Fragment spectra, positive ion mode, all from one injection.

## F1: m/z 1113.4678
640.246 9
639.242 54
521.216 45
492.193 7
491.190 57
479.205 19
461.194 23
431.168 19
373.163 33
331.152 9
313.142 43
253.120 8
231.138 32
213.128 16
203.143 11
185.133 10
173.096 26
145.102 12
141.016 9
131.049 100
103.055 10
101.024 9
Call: Fragments with one fitting formula: 103.055 C8H7+, 101.024 C4H5O3+. Elutes at 311 s.

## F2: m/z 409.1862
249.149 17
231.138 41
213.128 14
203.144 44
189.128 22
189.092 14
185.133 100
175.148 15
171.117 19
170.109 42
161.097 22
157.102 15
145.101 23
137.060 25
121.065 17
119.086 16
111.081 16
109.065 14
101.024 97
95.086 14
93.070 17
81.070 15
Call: Fragments with one fitting formula: 171.117 C13H15+, 157.102 C12H13+, 119.086 C9H11+, 101.024 C4H5O3+, 95.086 C7H11+, 93.070 C7H9+, 81.070 C6H9+. Elutes at 311 s.

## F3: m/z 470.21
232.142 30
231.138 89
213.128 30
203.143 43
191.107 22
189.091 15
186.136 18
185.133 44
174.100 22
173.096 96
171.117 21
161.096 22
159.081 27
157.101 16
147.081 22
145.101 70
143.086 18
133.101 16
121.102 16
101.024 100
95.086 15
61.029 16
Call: Tentative composition C23H33O10+. What was isolated is the M+1 isotope of that ion. Elutes at 311 s.

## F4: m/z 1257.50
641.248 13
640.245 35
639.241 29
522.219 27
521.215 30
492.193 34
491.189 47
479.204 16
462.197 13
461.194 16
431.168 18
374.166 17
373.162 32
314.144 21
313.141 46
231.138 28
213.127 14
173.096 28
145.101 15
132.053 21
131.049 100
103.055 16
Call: Fragments with one fitting formula: 103.055 C8H7+. Elutes at 311 s.

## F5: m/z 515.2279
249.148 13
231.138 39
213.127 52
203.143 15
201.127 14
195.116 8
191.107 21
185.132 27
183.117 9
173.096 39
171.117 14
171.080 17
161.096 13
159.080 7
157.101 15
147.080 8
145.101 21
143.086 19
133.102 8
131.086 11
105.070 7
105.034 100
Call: Fragments with one fitting formula: 171.117 C13H15+, 157.101 C12H13+, 143.086 C11H11+, 131.086 C10H11+, 105.070 C8H9+. Elutes at 312 s.

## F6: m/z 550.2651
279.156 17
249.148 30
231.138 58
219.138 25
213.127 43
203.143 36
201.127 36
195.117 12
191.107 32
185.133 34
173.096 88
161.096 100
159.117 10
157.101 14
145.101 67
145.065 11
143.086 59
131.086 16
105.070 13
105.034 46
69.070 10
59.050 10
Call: Fragments with one fitting formula: 157.101 C12H13+, 143.086 C11H11+, 131.086 C10H11+, 105.070 C8H9+, 69.070 C5H9+, 59.050 C3H7O+. Elutes at 313 s.

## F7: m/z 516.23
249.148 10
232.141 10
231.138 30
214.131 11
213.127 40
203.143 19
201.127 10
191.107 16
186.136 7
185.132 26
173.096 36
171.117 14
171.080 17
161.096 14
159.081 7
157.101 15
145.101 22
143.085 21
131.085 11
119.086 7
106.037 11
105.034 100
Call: Tentative composition C28H35O9+. What was isolated is the M+1 isotope of that ion. Elutes at 313 s.

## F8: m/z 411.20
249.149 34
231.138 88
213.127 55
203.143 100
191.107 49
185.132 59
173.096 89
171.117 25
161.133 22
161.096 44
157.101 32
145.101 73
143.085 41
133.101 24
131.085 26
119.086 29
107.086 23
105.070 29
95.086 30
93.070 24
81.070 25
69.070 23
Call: Fragments with one fitting formula: 171.117 C13H15+, 161.133 C12H17+, 157.101 C12H13+, 143.085 C11H11+, 131.085 C10H11+, 119.086 C9H11+, 107.086 C8H11+, 105.070 C8H9+, 95.086 C7H11+, 93.070 C7H9+, 81.070 C6H9+, 69.070 C5H9+. Elutes at 314 s.

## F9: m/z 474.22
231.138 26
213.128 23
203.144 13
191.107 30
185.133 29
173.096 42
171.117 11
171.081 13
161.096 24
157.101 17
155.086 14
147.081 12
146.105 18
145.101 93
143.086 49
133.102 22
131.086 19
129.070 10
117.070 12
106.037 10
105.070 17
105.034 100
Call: Tentative composition C26H33O8+. What was isolated is the M+1 isotope of that ion. Elutes at 314 s.

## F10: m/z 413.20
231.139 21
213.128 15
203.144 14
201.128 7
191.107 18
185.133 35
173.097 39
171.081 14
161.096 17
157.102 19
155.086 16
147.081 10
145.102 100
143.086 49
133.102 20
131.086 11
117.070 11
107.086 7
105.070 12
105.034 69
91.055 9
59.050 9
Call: Fragments with one fitting formula: 157.102 C12H13+, 155.086 C12H11+, 143.086 C11H11+, 131.086 C10H11+, 117.070 C9H9+, 107.086 C8H11+, 105.070 C8H9+, 91.055 C7H7+, 59.050 C3H7O+. Elutes at 314 s.

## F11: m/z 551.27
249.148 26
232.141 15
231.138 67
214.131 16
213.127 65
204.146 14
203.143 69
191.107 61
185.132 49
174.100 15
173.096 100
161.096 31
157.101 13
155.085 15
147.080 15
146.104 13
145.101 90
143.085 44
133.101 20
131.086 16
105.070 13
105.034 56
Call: Tentative composition C28H40NO10+. What was isolated is the M+1 isotope of that ion. Elutes at 315 s.

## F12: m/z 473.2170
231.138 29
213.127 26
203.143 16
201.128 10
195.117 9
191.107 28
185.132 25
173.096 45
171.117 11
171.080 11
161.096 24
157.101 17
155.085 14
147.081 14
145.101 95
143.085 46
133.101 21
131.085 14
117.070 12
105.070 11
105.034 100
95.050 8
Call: Fragments with one fitting formula: 171.117 C13H15+, 157.101 C12H13+, 155.085 C12H11+, 143.085 C11H11+, 131.085 C10H11+, 117.070 C9H9+, 105.070 C8H9+. Elutes at 315 s.

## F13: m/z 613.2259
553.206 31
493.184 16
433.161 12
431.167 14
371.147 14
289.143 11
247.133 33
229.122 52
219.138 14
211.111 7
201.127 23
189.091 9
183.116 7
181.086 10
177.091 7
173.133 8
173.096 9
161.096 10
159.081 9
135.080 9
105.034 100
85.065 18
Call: Fragments with one fitting formula: 173.133 C13H17+. Elutes at 315 s.

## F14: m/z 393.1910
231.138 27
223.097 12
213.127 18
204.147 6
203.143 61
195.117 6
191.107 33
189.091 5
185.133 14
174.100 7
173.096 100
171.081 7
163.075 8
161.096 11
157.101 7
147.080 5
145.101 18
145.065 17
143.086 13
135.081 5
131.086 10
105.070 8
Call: Fragments with one fitting formula: 157.101 C12H13+, 143.086 C11H11+, 131.086 C10H11+, 105.070 C8H9+. Elutes at 318 s.

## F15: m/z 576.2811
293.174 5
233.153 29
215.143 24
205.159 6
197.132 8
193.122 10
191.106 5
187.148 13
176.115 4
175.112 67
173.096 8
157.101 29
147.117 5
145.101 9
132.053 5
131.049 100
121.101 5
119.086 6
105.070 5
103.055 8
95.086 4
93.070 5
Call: Fragments with one fitting formula: 157.101 C12H13+, 119.086 C9H11+, 105.070 C8H9+, 103.055 C8H7+. Elutes at 326 s.

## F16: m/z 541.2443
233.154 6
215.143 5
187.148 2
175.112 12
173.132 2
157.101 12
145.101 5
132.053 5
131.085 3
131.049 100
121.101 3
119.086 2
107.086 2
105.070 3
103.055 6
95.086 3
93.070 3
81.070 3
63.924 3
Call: Fragments with one fitting formula: 157.101 C12H13+, 103.055 C8H7+. Elutes at 327 s.

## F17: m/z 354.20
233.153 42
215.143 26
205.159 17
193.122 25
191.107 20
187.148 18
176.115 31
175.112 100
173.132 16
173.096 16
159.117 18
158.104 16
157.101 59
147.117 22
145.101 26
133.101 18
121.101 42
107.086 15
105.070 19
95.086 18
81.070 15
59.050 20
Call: C19H29O6+; most likely C19H28O6 as [M+H]+. No structure assigned. What was isolated is the M+1 isotope of that ion. Elutes at 327 s.

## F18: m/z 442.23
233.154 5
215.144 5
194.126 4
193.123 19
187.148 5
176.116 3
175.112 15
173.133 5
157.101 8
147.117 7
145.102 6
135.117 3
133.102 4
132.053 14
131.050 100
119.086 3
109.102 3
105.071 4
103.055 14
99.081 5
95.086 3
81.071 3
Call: Fragments with one fitting formula: 157.101 C12H13+, 103.055 C8H7+. Elutes at 328 s.

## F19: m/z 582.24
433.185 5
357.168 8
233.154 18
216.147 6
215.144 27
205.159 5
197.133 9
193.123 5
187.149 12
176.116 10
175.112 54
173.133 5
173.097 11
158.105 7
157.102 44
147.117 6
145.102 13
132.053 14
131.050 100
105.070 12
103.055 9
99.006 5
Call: C30H38NaO10+; most likely C30H38O10 as [M+Na]+. No structure assigned. Likely class: Prenol lipids. What was isolated is the M+1 isotope of that ion. Elutes at 328 s.

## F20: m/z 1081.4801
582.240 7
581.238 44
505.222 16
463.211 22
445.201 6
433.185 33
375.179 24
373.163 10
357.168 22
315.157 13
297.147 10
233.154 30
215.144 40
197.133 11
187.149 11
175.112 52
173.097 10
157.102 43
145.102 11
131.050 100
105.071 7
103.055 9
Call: Fragments with one fitting formula: 157.102 C12H13+, 105.071 C8H9+, 103.055 C8H7+. Elutes at 329 s.

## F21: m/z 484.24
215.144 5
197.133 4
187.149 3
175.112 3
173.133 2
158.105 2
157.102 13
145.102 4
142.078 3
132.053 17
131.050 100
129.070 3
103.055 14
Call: Ion formula C28H35O7+; adduct and structure open. Likely class: Prenol lipids. What was isolated is the M+1 isotope of that ion. Elutes at 329 s.

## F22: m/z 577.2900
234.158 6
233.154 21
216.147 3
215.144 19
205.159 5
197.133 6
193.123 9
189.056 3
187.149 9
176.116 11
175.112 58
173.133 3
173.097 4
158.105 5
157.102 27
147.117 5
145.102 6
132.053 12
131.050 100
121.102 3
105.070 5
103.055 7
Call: Fragments with one fitting formula: 157.102 C12H13+, 105.070 C8H9+, 103.055 C8H7+. Elutes at 329 s.

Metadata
Source: Euphorbiaceae
MS platform: Q-Exactive Plus
Preparation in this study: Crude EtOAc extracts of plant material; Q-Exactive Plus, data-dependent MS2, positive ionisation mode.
Run details: extract: ethyl acetate; method: Q-Exactive Plus, ddMS2, positive mode; material: plant crude extract; setting: New Caledonia
Study: New Caledonian Euphorbiaceae part1
